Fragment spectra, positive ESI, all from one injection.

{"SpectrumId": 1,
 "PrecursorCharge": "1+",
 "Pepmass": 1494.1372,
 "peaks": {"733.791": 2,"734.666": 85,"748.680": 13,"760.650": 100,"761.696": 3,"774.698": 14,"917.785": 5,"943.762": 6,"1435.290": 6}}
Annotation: Best ion formula, uncertain: C80H164N2NaO16P2+. This ion alone may not settle the call. Much of the strong signal is not assigned to this ion. It comes off at 55.0 min.

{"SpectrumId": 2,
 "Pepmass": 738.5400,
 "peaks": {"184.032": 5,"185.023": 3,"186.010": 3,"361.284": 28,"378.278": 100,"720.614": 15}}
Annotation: Best ion formula, uncertain: C42H77NO7P+. It comes off at 54.5 min.
Peak assignments: 361.284 C20H42O3P+; 378.278 C26H36NO+

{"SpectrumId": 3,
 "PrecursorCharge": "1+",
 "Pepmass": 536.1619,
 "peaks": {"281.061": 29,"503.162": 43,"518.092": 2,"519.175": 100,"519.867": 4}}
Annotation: Likely siloxane background ion. This scan alone may not settle the call. It comes off at 51.9 min.

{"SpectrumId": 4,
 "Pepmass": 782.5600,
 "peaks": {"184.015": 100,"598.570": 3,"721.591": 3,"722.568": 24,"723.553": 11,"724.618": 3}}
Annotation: C44H81NO8P+; most likely C44H80NO8P as [M+H]+. No structure assigned. Likely class: Glycerophospholipids. It comes off at 52.1 min.
Peak assignments: 184.015 C7H7NO3P+; 723.553 C42H78NO6P+•

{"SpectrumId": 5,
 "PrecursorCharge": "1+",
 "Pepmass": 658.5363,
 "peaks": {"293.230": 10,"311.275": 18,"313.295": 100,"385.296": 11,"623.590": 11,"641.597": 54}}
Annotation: Composition C41H72NO5+; not identified further. Likely class: Glycerolipids. This scan alone may not settle the call. It comes off at 55.5 min.
Peak assignments: 293.230 C15H33O5+; 385.296 C25H39NO2+•

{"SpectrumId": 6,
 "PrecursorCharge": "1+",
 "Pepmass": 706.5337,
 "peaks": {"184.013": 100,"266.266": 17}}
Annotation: Best ion formula, uncertain: C38H77NO8P+. Likely class: Glycerophospholipids. It comes off at 53.0 min.

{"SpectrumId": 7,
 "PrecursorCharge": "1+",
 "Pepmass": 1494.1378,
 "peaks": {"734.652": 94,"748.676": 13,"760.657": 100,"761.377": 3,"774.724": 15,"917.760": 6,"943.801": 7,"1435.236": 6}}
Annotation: Best ion formula, uncertain: C80H164N2NaO16P2+. This ion alone may not settle the call. Much of the strong signal is not assigned to this ion. It comes off at 54.0 min.

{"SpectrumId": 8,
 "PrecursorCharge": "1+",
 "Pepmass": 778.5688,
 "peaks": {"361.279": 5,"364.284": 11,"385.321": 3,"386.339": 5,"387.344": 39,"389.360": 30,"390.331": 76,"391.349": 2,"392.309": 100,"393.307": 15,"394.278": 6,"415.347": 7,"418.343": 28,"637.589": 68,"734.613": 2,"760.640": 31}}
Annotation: Best ion formula, uncertain: C45H81NO7P+. This scan alone may not settle the call. It comes off at 56.2 min.

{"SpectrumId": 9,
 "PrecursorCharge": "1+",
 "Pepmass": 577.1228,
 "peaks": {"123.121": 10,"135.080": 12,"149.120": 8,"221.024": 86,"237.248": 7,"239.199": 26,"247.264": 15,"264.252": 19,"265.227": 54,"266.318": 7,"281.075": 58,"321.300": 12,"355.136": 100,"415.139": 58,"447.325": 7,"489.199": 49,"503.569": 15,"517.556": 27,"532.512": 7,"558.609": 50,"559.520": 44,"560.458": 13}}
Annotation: Likely siloxane background ion. This scan alone may not settle the call. It comes off at 56.2 min.

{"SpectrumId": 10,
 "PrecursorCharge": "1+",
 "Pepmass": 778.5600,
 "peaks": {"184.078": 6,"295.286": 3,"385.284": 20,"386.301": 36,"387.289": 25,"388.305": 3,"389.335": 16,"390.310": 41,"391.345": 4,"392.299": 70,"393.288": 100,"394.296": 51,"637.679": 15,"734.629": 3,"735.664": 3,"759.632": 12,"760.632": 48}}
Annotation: Best ion formula, uncertain: C45H79NO7P+. The selected precursor is its M+2 isotope peak. It comes off at 55.2 min.

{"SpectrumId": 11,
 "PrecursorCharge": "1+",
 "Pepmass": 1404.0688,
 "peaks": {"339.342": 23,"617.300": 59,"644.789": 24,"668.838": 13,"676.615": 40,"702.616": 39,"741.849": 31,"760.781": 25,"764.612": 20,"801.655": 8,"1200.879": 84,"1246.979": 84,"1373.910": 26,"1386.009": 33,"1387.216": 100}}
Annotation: Best ion formula, uncertain: C78H153N2O14P2+. This ion alone may not settle the call. Much of the strong signal is not assigned to this ion. It comes off at 55.8 min.

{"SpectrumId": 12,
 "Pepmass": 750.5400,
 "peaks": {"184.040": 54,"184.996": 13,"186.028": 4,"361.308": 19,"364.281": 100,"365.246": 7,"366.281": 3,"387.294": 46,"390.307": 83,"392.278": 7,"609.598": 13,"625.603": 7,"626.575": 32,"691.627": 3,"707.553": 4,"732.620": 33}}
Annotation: Best ion formula, uncertain: C43H77NO7P+. It comes off at 55.5 min.

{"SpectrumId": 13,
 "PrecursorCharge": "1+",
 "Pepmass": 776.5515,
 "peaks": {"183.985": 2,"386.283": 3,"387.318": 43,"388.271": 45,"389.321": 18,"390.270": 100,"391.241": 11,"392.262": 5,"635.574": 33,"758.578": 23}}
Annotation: Composition C45H79NO7P+; not identified further. This scan alone may not settle the call. It comes off at 53.0 min.

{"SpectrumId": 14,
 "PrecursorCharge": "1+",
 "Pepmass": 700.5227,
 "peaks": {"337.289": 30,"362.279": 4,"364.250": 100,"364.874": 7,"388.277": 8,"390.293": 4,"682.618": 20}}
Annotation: Composition C39H75NO7P+; not identified further. Likely class: Glycerophospholipids. This scan alone may not settle the call. It comes off at 54.0 min.

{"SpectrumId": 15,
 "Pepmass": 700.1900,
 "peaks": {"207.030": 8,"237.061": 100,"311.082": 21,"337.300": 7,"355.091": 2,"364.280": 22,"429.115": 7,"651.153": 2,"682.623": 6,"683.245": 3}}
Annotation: No confident formula. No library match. It comes off at 55.0 min.

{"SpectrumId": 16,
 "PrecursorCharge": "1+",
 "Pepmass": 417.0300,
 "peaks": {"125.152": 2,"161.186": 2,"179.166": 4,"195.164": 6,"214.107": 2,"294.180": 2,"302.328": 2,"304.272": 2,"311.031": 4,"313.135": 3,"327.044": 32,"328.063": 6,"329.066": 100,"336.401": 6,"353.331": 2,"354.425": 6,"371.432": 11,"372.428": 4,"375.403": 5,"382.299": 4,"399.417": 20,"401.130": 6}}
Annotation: Likely inorganic or metal-containing ion. This scan alone may not settle the call. It comes off at 52.1 min.

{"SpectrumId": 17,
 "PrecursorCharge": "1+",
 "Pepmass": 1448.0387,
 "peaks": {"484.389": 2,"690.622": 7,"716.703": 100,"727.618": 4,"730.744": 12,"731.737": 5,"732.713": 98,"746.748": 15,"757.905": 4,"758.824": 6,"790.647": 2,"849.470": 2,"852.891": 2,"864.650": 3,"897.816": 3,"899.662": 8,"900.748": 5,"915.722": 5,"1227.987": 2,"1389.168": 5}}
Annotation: Best ion formula, uncertain: C82H149N2O14P2+. This ion alone may not settle the call. Much of the strong signal is not assigned to this ion. It comes off at 52.3 min.

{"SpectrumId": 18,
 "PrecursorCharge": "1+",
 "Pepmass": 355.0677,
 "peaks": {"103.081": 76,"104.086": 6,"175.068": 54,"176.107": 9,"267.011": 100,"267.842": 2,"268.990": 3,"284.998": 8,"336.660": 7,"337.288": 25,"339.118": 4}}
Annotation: Likely siloxane background ion. This scan alone may not settle the call. It comes off at 56.2 min.

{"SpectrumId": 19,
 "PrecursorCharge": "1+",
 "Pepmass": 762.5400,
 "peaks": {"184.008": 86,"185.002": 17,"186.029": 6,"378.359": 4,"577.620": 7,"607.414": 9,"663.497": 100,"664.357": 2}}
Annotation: Best ion formula, uncertain: C44H77NO7P+. This scan alone may not settle the call. It comes off at 56.2 min.

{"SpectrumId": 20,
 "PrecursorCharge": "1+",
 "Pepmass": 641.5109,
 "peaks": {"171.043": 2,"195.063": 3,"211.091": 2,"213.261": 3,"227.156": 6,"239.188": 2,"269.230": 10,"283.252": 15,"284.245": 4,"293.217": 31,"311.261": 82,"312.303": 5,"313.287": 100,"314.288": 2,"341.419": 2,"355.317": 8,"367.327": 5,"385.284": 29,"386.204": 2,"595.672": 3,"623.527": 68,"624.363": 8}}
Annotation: Composition C41H69O5+; not identified further. This scan alone may not settle the call. Much of the strong signal is not assigned to this ion. It comes off at 55.6 min.

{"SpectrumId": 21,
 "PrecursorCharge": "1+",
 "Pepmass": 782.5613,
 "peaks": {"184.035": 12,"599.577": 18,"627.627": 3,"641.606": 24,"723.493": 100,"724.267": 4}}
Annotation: Probably PC 34:1, C42H82NO8P, as [M+Na]+. It comes off at 55.3 min.
Peak assignments: 641.606 C40H81O5+; 723.493 C39H73NaO8P+ (loss of C3H9N)

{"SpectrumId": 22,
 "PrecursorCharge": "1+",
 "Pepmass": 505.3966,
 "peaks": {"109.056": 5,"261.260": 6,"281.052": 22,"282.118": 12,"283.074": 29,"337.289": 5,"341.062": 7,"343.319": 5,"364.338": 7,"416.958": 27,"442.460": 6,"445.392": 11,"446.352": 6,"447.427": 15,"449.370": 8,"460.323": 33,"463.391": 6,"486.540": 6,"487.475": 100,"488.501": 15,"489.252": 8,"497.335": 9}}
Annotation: Best ion formula, uncertain: C30H53N2O4+. This scan alone may not settle the call. Much of the strong signal is not assigned to this ion. It comes off at 56.2 min.

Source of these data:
Organism or sample type: Mus musculus
Acquired on: LTQ Orbitrap Velos
Sample: material: lung; method: lipidomics LC-MS/MS positive mode, LTQ Orbitrap Velos; time: 2 days
Project: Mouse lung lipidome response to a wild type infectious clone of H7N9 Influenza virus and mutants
